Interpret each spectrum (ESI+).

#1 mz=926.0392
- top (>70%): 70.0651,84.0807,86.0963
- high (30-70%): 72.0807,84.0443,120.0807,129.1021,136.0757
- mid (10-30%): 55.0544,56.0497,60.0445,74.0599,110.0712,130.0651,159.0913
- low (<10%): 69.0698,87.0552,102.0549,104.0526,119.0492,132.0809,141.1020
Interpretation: By mass alone: 159.0913 C10H11N2+, 141.1020 C7H13N2O+, 136.0757 C8H10NO+, 132.0809 C9H10N+, 130.0651 C9H8N+, 129.1021 C6H13N2O+, 120.0807 C8H10N+, 110.0712 C5H8N3+, 102.0549 C4H8NO2+, 87.0552 C3H7N2O+, 86.0963 C5H12N+, 84.0807 C5H10N+, 84.0443 C4H6NO+, 74.0599 C3H8NO+, 72.0807 C4H10N+, 70.0651 C4H8N+, 69.0698 C5H9+, 60.0445 C2H6NO+, 56.0497 C3H6N+, 55.0544 C4H7+. Retention time: 5.0 min.

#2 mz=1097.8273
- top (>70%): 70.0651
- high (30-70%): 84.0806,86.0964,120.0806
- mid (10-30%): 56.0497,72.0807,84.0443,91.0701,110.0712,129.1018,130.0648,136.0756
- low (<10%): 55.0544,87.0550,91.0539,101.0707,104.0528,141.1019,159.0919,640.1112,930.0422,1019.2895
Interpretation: By mass alone: 159.0919 C10H11N2+, 141.1019 C7H13N2O+, 136.0756 C8H10NO+, 130.0648 C9H8N+, 129.1018 C6H13N2O+, 120.0806 C8H10N+, 110.0712 C5H8N3+, 101.0707 C4H9N2O+, 91.0539 C7H7+, 87.0550 C3H7N2O+, 86.0964 C5H12N+, 84.0806 C5H10N+, 84.0443 C4H6NO+, 72.0807 C4H10N+, 70.0651 C4H8N+, 56.0497 C3H6N+, 55.0544 C4H7+. Retention time: 5.0 min.

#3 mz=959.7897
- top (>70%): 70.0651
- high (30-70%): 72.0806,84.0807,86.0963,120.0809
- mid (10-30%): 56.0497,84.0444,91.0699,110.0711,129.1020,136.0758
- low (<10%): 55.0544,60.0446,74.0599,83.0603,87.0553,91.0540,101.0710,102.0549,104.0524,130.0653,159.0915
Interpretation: By mass alone: 159.0915 C10H11N2+, 136.0758 C8H10NO+, 130.0653 C9H8N+, 129.1020 C6H13N2O+, 120.0809 C8H10N+, 110.0711 C5H8N3+, 102.0549 C4H8NO2+, 101.0710 C4H9N2O+, 91.0540 C7H7+, 87.0553 C3H7N2O+, 86.0963 C5H12N+, 84.0807 C5H10N+, 84.0444 C4H6NO+, 83.0603 C4H7N2+, 74.0599 C3H8NO+, 72.0806 C4H10N+, 70.0651 C4H8N+, 60.0446 C2H6NO+, 56.0497 C3H6N+, 55.0544 C4H7+. Retention time: 5.0 min.

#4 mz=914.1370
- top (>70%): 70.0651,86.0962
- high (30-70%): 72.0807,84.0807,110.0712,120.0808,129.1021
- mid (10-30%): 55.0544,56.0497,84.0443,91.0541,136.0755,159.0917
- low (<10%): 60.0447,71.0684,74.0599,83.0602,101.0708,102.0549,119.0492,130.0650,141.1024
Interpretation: By mass alone: 159.0917 C10H11N2+, 141.1024 C7H13N2O+, 136.0755 C8H10NO+, 130.0650 C9H8N+, 129.1021 C6H13N2O+, 120.0808 C8H10N+, 110.0712 C5H8N3+, 102.0549 C4H8NO2+, 101.0708 C4H9N2O+, 91.0541 C7H7+, 86.0962 C5H12N+, 84.0807 C5H10N+, 84.0443 C4H6NO+, 83.0602 C4H7N2+, 74.0599 C3H8NO+, 72.0807 C4H10N+, 70.0651 C4H8N+, 60.0447 C2H6NO+, 56.0497 C3H6N+, 55.0544 C4H7+. Retention time: 5.0 min.

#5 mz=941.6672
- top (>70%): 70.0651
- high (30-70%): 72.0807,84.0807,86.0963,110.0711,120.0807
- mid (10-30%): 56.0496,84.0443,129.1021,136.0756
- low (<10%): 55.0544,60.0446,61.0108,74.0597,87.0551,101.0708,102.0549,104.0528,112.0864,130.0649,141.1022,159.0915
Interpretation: By mass alone: 159.0915 C10H11N2+, 141.1022 C7H13N2O+, 136.0756 C8H10NO+, 130.0649 C9H8N+, 129.1021 C6H13N2O+, 120.0807 C8H10N+, 112.0864 C5H10N3+, 110.0711 C5H8N3+, 102.0549 C4H8NO2+, 101.0708 C4H9N2O+, 87.0551 C3H7N2O+, 86.0963 C5H12N+, 84.0807 C5H10N+, 84.0443 C4H6NO+, 74.0597 C3H8NO+, 72.0807 C4H10N+, 70.0651 C4H8N+, 60.0446 C2H6NO+, 56.0496 C3H6N+, 55.0544 C4H7+. Retention time: 5.0 min.

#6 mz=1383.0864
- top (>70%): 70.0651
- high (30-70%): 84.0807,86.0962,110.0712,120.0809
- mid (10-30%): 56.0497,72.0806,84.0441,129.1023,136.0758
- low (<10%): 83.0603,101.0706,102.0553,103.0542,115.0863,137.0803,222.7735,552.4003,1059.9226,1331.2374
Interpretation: By mass alone: 136.0758 C8H10NO+, 129.1023 C6H13N2O+, 120.0809 C8H10N+, 115.0863 C5H11N2O+, 110.0712 C5H8N3+, 103.0542 C8H7+, 102.0553 C4H8NO2+, 101.0706 C4H9N2O+, 86.0962 C5H12N+, 84.0807 C5H10N+, 84.0441 C4H6NO+, 83.0603 C4H7N2+, 72.0806 C4H10N+, 70.0651 C4H8N+, 56.0497 C3H6N+. Retention time: 5.0 min.

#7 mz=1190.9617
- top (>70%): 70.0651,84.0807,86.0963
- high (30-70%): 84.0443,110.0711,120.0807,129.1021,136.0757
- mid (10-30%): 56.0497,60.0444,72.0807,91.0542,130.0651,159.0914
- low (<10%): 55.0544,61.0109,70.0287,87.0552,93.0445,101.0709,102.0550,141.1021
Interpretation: By mass alone: 159.0914 C10H11N2+, 141.1021 C7H13N2O+, 136.0757 C8H10NO+, 130.0651 C9H8N+, 129.1021 C6H13N2O+, 120.0807 C8H10N+, 110.0711 C5H8N3+, 102.0550 C4H8NO2+, 101.0709 C4H9N2O+, 93.0445 C5H5N2+, 91.0542 C7H7+, 87.0552 C3H7N2O+, 86.0963 C5H12N+, 84.0807 C5H10N+, 84.0443 C4H6NO+, 72.0807 C4H10N+, 70.0651 C4H8N+, 70.0287 C3H4NO+, 60.0444 C2H6NO+, 56.0497 C3H6N+, 55.0544 C4H7+. Retention time: 5.0 min.

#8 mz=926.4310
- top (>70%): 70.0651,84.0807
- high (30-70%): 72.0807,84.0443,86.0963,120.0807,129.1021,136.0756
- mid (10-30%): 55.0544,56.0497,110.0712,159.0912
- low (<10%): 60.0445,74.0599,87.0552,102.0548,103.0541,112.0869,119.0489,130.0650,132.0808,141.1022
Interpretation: By mass alone: 159.0912 C10H11N2+, 141.1022 C7H13N2O+, 136.0756 C8H10NO+, 132.0808 C9H10N+, 130.0650 C9H8N+, 129.1021 C6H13N2O+, 120.0807 C8H10N+, 112.0869 C5H10N3+, 110.0712 C5H8N3+, 103.0541 C8H7+, 102.0548 C4H8NO2+, 87.0552 C3H7N2O+, 86.0963 C5H12N+, 84.0807 C5H10N+, 84.0443 C4H6NO+, 74.0599 C3H8NO+, 72.0807 C4H10N+, 70.0651 C4H8N+, 60.0445 C2H6NO+, 56.0497 C3H6N+, 55.0544 C4H7+. Retention time: 5.0 min.

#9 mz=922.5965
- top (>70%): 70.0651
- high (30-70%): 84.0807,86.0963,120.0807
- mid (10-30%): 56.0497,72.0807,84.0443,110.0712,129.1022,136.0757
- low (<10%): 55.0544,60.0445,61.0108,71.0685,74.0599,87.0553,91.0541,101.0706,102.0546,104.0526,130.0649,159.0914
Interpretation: By mass alone: 159.0914 C10H11N2+, 136.0757 C8H10NO+, 130.0649 C9H8N+, 129.1022 C6H13N2O+, 120.0807 C8H10N+, 110.0712 C5H8N3+, 101.0706 C4H9N2O+, 91.0541 C7H7+, 87.0553 C3H7N2O+, 86.0963 C5H12N+, 84.0807 C5H10N+, 84.0443 C4H6NO+, 74.0599 C3H8NO+, 72.0807 C4H10N+, 70.0651 C4H8N+, 60.0445 C2H6NO+, 56.0497 C3H6N+, 55.0544 C4H7+. Retention time: 5.0 min.

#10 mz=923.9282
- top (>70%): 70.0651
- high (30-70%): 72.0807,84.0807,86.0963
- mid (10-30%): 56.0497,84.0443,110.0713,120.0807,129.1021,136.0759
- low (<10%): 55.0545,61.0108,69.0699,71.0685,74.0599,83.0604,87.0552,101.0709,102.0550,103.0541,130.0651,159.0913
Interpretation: By mass alone: 159.0913 C10H11N2+, 136.0759 C8H10NO+, 130.0651 C9H8N+, 129.1021 C6H13N2O+, 120.0807 C8H10N+, 110.0713 C5H8N3+, 102.0550 C4H8NO2+, 101.0709 C4H9N2O+, 87.0552 C3H7N2O+, 86.0963 C5H12N+, 84.0807 C5H10N+, 84.0443 C4H6NO+, 83.0604 C4H7N2+, 72.0807 C4H10N+, 70.0651 C4H8N+, 69.0699 C5H9+, 56.0497 C3H6N+, 55.0545 C4H7+. Retention time: 5.0 min.

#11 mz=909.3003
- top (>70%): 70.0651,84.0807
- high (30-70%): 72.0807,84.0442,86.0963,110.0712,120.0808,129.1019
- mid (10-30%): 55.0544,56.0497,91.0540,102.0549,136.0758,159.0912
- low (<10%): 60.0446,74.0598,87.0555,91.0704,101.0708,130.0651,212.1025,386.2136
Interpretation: By mass alone: 159.0912 C10H11N2+, 136.0758 C8H10NO+, 130.0651 C9H8N+, 129.1019 C6H13N2O+, 120.0808 C8H10N+, 110.0712 C5H8N3+, 102.0549 C4H8NO2+, 101.0708 C4H9N2O+, 91.0540 C7H7+, 87.0555 C3H7N2O+, 86.0963 C5H12N+, 84.0807 C5H10N+, 84.0442 C4H6NO+, 74.0598 C3H8NO+, 72.0807 C4H10N+, 70.0651 C4H8N+, 60.0446 C2H6NO+, 56.0497 C3H6N+, 55.0544 C4H7+. Retention time: 5.0 min.

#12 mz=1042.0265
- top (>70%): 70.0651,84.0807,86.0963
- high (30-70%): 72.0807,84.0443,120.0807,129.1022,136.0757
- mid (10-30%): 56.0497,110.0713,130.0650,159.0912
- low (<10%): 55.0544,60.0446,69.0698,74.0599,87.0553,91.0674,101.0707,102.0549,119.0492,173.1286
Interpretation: By mass alone: 173.1286 C8H17N2O2+, 159.0912 C10H11N2+, 136.0757 C8H10NO+, 130.0650 C9H8N+, 129.1022 C6H13N2O+, 120.0807 C8H10N+, 110.0713 C5H8N3+, 102.0549 C4H8NO2+, 101.0707 C4H9N2O+, 87.0553 C3H7N2O+, 86.0963 C5H12N+, 84.0807 C5H10N+, 84.0443 C4H6NO+, 74.0599 C3H8NO+, 72.0807 C4H10N+, 70.0651 C4H8N+, 69.0698 C5H9+, 60.0446 C2H6NO+, 56.0497 C3H6N+, 55.0544 C4H7+. Retention time: 5.0 min.

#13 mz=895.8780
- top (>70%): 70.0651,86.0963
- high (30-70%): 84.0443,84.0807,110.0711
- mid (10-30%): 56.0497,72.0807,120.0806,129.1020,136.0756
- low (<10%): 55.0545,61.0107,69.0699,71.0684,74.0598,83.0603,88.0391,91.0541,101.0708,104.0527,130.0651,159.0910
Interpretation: By mass alone: 159.0910 C10H11N2+, 136.0756 C8H10NO+, 130.0651 C9H8N+, 129.1020 C6H13N2O+, 120.0806 C8H10N+, 110.0711 C5H8N3+, 101.0708 C4H9N2O+, 91.0541 C7H7+, 88.0391 C3H6NO2+, 86.0963 C5H12N+, 84.0807 C5H10N+, 84.0443 C4H6NO+, 83.0603 C4H7N2+, 74.0598 C3H8NO+, 72.0807 C4H10N+, 70.0651 C4H8N+, 69.0699 C5H9+, 56.0497 C3H6N+, 55.0545 C4H7+. Retention time: 5.0 min.

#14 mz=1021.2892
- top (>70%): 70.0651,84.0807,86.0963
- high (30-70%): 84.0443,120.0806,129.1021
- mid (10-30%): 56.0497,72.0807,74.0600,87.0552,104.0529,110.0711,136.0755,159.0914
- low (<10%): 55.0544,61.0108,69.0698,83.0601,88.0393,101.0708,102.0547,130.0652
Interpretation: By mass alone: 159.0914 C10H11N2+, 136.0755 C8H10NO+, 130.0652 C9H8N+, 129.1021 C6H13N2O+, 120.0806 C8H10N+, 110.0711 C5H8N3+, 102.0547 C4H8NO2+, 101.0708 C4H9N2O+, 88.0393 C3H6NO2+, 87.0552 C3H7N2O+, 86.0963 C5H12N+, 84.0807 C5H10N+, 84.0443 C4H6NO+, 83.0601 C4H7N2+, 74.0600 C3H8NO+, 72.0807 C4H10N+, 70.0651 C4H8N+, 69.0698 C5H9+, 56.0497 C3H6N+, 55.0544 C4H7+. Retention time: 5.1 min.

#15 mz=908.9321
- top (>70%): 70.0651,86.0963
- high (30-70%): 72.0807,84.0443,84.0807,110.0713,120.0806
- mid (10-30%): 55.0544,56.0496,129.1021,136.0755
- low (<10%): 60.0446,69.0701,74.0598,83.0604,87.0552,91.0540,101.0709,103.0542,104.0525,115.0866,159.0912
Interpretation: By mass alone: 159.0912 C10H11N2+, 136.0755 C8H10NO+, 129.1021 C6H13N2O+, 120.0806 C8H10N+, 115.0866 C5H11N2O+, 110.0713 C5H8N3+, 103.0542 C8H7+, 101.0709 C4H9N2O+, 91.0540 C7H7+, 87.0552 C3H7N2O+, 86.0963 C5H12N+, 84.0807 C5H10N+, 84.0443 C4H6NO+, 83.0604 C4H7N2+, 74.0598 C3H8NO+, 72.0807 C4H10N+, 70.0651 C4H8N+, 69.0701 C5H9+, 60.0446 C2H6NO+, 56.0496 C3H6N+, 55.0544 C4H7+. Retention time: 5.1 min.

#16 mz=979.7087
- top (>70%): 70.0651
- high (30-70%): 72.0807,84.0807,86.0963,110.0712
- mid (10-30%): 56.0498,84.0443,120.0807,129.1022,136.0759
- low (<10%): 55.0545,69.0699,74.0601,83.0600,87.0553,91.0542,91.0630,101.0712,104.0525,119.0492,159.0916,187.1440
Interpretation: By mass alone: 159.0916 C10H11N2+, 136.0759 C8H10NO+, 129.1022 C6H13N2O+, 120.0807 C8H10N+, 110.0712 C5H8N3+, 101.0712 C4H9N2O+, 91.0542 C7H7+, 86.0963 C5H12N+, 84.0807 C5H10N+, 84.0443 C4H6NO+, 74.0601 C3H8NO+, 72.0807 C4H10N+, 70.0651 C4H8N+, 69.0699 C5H9+, 56.0498 C3H6N+, 55.0545 C4H7+. Retention time: 5.1 min.

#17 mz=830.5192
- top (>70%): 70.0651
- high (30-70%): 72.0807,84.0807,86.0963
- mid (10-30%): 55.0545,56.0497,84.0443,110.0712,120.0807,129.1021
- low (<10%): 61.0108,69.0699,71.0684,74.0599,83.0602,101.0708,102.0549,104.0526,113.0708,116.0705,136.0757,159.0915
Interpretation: By mass alone: 136.0757 C8H10NO+, 129.1021 C6H13N2O+, 120.0807 C8H10N+, 110.0712 C5H8N3+, 102.0549 C4H8NO2+, 101.0708 C4H9N2O+, 86.0963 C5H12N+, 84.0807 C5H10N+, 84.0443 C4H6NO+, 74.0599 C3H8NO+, 72.0807 C4H10N+, 70.0651 C4H8N+, 69.0699 C5H9+, 56.0497 C3H6N+, 55.0545 C4H7+. Retention time: 5.1 min.

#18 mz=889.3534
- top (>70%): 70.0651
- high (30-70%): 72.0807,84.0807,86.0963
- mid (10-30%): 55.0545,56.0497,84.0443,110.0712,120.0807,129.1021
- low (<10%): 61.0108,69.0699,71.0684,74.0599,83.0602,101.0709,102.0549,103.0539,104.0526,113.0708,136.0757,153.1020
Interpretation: By mass alone: 136.0757 C8H10NO+, 129.1021 C6H13N2O+, 120.0807 C8H10N+, 110.0712 C5H8N3+, 102.0549 C4H8NO2+, 101.0709 C4H9N2O+, 86.0963 C5H12N+, 84.0807 C5H10N+, 84.0443 C4H6NO+, 83.0602 C4H7N2+, 74.0599 C3H8NO+, 72.0807 C4H10N+, 70.0651 C4H8N+, 56.0497 C3H6N+, 55.0545 C4H7+. Retention time: 5.2 min.

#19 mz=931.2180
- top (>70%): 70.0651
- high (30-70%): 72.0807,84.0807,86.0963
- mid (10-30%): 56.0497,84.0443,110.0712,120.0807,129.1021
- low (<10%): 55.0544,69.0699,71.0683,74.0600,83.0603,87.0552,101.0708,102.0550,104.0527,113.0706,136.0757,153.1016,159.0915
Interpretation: By mass alone: 136.0757 C8H10NO+, 129.1021 C6H13N2O+, 120.0807 C8H10N+, 110.0712 C5H8N3+, 102.0550 C4H8NO2+, 86.0963 C5H12N+, 84.0807 C5H10N+, 84.0443 C4H6NO+, 74.0600 C3H8NO+, 72.0807 C4H10N+, 70.0651 C4H8N+, 56.0497 C3H6N+, 55.0544 C4H7+. Retention time: 5.2 min.

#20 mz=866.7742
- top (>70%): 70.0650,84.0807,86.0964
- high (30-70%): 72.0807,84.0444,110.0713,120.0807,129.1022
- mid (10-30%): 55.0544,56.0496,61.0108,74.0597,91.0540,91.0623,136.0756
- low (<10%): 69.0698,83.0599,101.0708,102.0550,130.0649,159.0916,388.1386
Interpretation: By mass alone: 159.0916 C10H11N2+, 136.0756 C8H10NO+, 130.0649 C9H8N+, 129.1022 C6H13N2O+, 120.0807 C8H10N+, 110.0713 C5H8N3+, 102.0550 C4H8NO2+, 101.0708 C4H9N2O+, 91.0540 C7H7+, 86.0964 C5H12N+, 84.0807 C5H10N+, 84.0444 C4H6NO+, 83.0599 C4H7N2+, 74.0597 C3H8NO+, 72.0807 C4H10N+, 70.0650 C4H8N+, 69.0698 C5H9+, 56.0496 C3H6N+, 55.0544 C4H7+. Retention time: 5.2 min.

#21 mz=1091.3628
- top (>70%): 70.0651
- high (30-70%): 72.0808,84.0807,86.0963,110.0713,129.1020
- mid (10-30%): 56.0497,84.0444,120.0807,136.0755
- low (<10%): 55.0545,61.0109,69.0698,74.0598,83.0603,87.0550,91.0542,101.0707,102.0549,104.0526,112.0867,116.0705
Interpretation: By mass alone: 136.0755 C8H10NO+, 129.1020 C6H13N2O+, 120.0807 C8H10N+, 110.0713 C5H8N3+, 102.0549 C4H8NO2+, 91.0542 C7H7+, 87.0550 C3H7N2O+, 86.0963 C5H12N+, 84.0807 C5H10N+, 84.0444 C4H6NO+, 83.0603 C4H7N2+, 74.0598 C3H8NO+, 72.0808 C4H10N+, 70.0651 C4H8N+, 69.0698 C5H9+, 56.0497 C3H6N+, 55.0545 C4H7+. Retention time: 5.2 min.

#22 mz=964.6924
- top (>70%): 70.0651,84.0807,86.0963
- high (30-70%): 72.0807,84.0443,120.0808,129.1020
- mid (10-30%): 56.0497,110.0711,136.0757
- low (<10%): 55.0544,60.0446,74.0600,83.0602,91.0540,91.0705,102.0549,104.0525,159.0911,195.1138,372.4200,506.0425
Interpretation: By mass alone: 159.0911 C10H11N2+, 136.0757 C8H10NO+, 129.1020 C6H13N2O+, 120.0808 C8H10N+, 110.0711 C5H8N3+, 102.0549 C4H8NO2+, 91.0540 C7H7+, 86.0963 C5H12N+, 84.0807 C5H10N+, 84.0443 C4H6NO+, 83.0602 C4H7N2+, 74.0600 C3H8NO+, 72.0807 C4H10N+, 70.0651 C4H8N+, 60.0446 C2H6NO+, 56.0497 C3H6N+, 55.0544 C4H7+. Retention time: 5.2 min.

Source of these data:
Species: Mus musculus
Mass spectrometer: Q Exactive
Study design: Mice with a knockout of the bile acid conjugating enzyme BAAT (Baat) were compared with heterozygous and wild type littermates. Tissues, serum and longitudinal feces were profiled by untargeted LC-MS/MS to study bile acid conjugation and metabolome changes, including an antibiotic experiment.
Material: ileum
Extract: 70% methanol
Dataset: BAAT knockout mouse metabolome
Tags: Mouse, bile acid, BAAT
Repository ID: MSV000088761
